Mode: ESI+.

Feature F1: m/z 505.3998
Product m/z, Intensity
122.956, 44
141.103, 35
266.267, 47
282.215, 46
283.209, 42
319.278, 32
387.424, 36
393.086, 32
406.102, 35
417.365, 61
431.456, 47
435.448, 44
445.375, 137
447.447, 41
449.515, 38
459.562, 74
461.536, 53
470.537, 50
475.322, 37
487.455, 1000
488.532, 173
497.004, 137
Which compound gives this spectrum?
Tentative composition C30H53N2O4+. A better scan would help confirm this. Eluted at 68.6 min.

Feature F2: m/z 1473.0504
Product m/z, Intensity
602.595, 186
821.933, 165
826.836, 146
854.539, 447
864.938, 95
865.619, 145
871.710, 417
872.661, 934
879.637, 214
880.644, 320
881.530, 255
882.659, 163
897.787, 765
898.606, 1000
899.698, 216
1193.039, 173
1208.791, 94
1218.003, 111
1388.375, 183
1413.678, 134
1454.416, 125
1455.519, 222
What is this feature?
Tentative composition C81H152NO17P2+. A better scan would help confirm this. Much of the strong signal is not assigned to this ion. Eluted at 68.5 min.

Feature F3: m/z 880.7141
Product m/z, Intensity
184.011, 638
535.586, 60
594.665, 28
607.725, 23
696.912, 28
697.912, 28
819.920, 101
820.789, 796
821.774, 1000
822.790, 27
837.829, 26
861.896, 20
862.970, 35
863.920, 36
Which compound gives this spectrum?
Tentative composition C52H99NO7P+. A better scan would help confirm this. Much of the strong signal is not assigned to this ion. Eluted at 69.1 min.

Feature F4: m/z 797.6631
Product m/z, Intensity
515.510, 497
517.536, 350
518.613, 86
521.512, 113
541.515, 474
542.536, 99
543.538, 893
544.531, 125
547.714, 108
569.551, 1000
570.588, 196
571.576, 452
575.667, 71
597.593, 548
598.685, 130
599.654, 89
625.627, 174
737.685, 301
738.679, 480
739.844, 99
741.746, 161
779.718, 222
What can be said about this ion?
Composition C49H90NaO6+; not identified further. A better scan would help confirm this. Eluted at 68.9 min.

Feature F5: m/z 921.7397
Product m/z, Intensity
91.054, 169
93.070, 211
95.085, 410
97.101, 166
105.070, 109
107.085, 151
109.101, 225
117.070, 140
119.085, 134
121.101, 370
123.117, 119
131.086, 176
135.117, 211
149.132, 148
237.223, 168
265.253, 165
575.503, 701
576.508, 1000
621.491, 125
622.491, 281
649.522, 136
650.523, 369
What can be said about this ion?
By mass alone: 149.132 C11H17+, 135.117 C10H15+, 131.086 C10H11+, 123.117 C9H15+, 121.101 C9H13+, 119.085 C9H11+, 117.070 C9H9+, 109.101 C8H13+, 107.085 C8H11+, 105.070 C8H9+, 97.101 C7H13+, 95.085 C7H11+, 93.070 C7H9+, 91.054 C7H7+. No formula scored well. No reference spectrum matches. Eluted at 69.3 min.

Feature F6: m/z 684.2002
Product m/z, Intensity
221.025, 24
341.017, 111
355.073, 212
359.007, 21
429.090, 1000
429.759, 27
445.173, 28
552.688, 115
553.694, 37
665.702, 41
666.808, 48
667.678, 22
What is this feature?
Reads as siloxane background ion. A better scan would help confirm this. Eluted at 68.5 min.

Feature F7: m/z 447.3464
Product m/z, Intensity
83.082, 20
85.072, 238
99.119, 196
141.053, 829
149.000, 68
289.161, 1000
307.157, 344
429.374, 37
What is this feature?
Composition C28H47O4+; not identified further. A better scan would help confirm this. Much of the strong signal is not assigned to this ion. Eluted at 69.0 min.

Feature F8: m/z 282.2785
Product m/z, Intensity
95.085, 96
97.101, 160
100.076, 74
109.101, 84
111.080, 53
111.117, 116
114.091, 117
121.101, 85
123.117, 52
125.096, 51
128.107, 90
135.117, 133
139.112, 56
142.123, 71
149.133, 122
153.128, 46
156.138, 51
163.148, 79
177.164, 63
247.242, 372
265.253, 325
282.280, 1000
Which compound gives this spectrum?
A weak lead: FA 18:1 amide, C18H35NO, [M+H]+. Eluted at 68.4 min.
Assigned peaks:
- 95.085 C7H11+
- 97.101 C7H13+
- 100.076 C5H10NO+
- 109.101 C8H13+
- 111.080 C7H11O+
- 111.117 C8H15+
- 114.091 C6H12NO+
- 121.101 C9H13+
- 123.117 C9H15+
- 125.096 C8H13O+
- 128.107 C7H14NO+
- 135.117 C10H15+
- 139.112 C9H15O+
- 142.123 C8H16NO+
- 149.133 C11H17+
- 153.128 C10H17O+
- 156.138 C9H18NO+
- 247.242 C18H31+
- 265.253 C18H33O+
- 282.280 C18H36NO+ (precursor)

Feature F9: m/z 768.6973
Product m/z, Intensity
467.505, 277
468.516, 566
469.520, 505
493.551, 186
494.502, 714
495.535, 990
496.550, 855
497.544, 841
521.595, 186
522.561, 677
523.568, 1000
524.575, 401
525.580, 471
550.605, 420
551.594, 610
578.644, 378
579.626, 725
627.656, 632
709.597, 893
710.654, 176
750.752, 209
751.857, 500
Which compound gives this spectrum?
Tentative composition C47H92NO6+. The selected precursor is its M+2 isotope peak. Eluted at 68.8 min.

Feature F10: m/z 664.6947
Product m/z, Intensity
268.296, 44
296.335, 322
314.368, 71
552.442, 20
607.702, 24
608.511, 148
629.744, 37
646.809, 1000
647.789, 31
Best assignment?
Composition C44H90NO2+; not identified further. A better scan would help confirm this. Much of the strong signal is not assigned to this ion. Eluted at 68.3 min.

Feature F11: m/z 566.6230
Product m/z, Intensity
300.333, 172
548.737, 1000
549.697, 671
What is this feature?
Reads as inorganic or metal-containing ion. Eluted at 69.2 min.

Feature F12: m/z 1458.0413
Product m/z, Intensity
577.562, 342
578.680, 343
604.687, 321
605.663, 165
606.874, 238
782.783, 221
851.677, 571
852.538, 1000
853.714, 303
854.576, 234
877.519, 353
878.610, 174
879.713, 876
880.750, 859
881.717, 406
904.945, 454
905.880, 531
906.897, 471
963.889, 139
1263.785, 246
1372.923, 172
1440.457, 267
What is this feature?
Tentative composition C81H151O17P2+. This ion alone may not settle the call. Much of the strong signal is not assigned to this ion. Eluted at 68.1 min.

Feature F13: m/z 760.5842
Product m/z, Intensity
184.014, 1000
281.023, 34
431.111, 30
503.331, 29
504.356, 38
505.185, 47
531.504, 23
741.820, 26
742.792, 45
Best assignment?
Composition C42H83NO8P+; not identified further. A better scan would help confirm this. Eluted at 69.0 min.

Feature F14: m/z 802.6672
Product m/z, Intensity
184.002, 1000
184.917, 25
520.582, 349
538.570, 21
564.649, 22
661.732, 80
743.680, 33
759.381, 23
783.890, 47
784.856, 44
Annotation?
Likely the lipid PC O-38:1 (C46H92NO7P, [M+H]+). A better scan would help confirm this. Eluted at 68.6 min.
Assigned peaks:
- 184.002 C3H7NO6P+
- 520.582 C36H74N+

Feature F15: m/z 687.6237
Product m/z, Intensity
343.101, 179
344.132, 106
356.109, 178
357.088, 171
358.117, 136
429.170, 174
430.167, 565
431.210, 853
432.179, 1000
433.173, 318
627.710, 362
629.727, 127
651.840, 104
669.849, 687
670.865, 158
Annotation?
Tentative composition C43H84NaO4+. This ion alone may not settle the call. Eluted at 68.2 min.

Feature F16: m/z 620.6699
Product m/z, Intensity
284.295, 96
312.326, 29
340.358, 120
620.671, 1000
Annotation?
Tentative composition C42H86NO+. Eluted at 69.4 min.
Ranked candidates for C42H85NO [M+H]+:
- N-icosyldocosanamide, CCCCCCCCCCCCCCCCCCCCCC(=O)NCCCCCCCCCCCCCCCCCCCC 0.30
- N-docosylicosanamide, CCCCCCCCCCCCCCCCCCCCCCNC(=O)CCCCCCCCCCCCCCCCCCC 0.12
- N-tetracosyloctadecanamide, CCCCCCCCCCCCCCCCCCCCCCCCNC(=O)CCCCCCCCCCCCCCCCC 0.06
- none of these 0.52
Assigned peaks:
- 284.295 C18H38NO+
- 312.326 C20H42NO+
- 340.358 C22H46NO+
- 620.671 C42H86NO+ (precursor)

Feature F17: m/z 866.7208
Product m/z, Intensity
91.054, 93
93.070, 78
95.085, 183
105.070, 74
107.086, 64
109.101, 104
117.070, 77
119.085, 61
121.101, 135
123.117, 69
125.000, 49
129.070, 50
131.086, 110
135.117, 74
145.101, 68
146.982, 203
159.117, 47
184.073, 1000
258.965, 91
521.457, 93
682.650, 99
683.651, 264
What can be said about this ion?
By mass alone: 145.101 C11H13+, 135.117 C10H15+, 131.086 C10H11+, 129.070 C10H9+, 123.117 C9H15+, 121.101 C9H13+, 119.085 C9H11+, 117.070 C9H9+, 109.101 C8H13+, 107.086 C8H11+, 105.070 C8H9+, 95.085 C7H11+, 93.070 C7H9+, 91.054 C7H7+. No formula scored well. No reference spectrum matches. Eluted at 68.5 min.

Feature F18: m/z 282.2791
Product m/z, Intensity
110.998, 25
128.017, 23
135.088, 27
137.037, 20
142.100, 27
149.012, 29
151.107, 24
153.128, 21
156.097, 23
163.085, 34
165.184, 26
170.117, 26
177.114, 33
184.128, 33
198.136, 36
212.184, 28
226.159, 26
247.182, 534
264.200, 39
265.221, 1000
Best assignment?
Tentative composition C18H36NO+. Much of the strong signal is not assigned to this ion. Eluted at 69.5 min.

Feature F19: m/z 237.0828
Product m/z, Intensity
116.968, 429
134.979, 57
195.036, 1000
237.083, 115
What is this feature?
Probably not a sample metabolite as such: calcium adduct ion, CaC8H21O3S+. Eluted at 68.3 min.

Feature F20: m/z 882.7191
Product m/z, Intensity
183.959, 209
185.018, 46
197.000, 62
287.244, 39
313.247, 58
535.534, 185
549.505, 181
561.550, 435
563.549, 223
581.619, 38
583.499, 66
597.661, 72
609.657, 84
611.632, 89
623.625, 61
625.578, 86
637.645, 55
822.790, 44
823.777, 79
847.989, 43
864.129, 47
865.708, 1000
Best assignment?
Tentative composition C52H99NO7P+. The selected precursor is its M+2 isotope peak. Eluted at 69.3 min.

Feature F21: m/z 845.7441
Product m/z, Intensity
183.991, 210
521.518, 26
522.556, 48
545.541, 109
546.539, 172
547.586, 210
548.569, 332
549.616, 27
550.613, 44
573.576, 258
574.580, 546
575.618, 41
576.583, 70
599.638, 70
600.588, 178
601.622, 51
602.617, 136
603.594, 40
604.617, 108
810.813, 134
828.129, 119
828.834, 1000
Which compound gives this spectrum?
Tentative composition C53H98NO6+. The selected precursor is its M+1 isotope peak. Eluted at 69.0 min.

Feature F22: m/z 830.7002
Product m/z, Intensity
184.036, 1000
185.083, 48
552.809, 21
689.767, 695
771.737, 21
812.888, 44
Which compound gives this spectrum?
Tentative composition C48H97NO7P+. This ion alone may not settle the call. Eluted at 68.0 min.

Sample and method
Source: Homo sapiens
Instrument: LTQ Orbitrap Velos
Study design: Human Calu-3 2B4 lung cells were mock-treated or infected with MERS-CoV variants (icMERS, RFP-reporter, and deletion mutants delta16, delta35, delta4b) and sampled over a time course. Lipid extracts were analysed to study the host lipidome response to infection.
Sample: method: lipidomics, positive mode; time: 18 hours; treatment: MERS-CoV delta16 mutant infection; material: Calu-3 2B4 cells
Project: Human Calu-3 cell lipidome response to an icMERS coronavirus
